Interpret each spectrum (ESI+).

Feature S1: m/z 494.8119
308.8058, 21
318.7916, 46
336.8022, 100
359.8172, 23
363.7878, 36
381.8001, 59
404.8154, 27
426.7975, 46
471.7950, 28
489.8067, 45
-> Reads as inorganic or metal-containing ion. RT = 719 s

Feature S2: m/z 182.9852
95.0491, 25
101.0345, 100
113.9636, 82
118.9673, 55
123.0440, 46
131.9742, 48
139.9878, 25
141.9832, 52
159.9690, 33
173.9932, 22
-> Likely iron adduct ion: FeC5H7N2O2+. This scan alone may not settle the call. RT = 719 s

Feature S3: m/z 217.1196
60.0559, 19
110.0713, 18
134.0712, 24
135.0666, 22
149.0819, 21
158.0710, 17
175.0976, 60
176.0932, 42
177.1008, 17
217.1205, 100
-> Tentative composition C10H13N6+. RT = 720 s.
Peaks: 110.0713 C5H8N3+; 134.0712 C7H8N3+; 135.0666 C6H7N4+; 149.0819 C7H9N4+; 158.0710 C9H8N3+; 175.0976 C9H11N4+; 176.0932 C8H10N5+; 177.1008 C8H11N5+•; 217.1205 precursor

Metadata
Source given for the study: built environment
Acquired on: Q Exactive
Study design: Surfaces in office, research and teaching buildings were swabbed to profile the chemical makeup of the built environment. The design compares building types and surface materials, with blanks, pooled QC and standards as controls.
Method: C18 positive ESI Q Exactive Plus
Extract: 50% ethanol
Setting: research building
Surface location: stair_handrail
Material: wood surface swab
Data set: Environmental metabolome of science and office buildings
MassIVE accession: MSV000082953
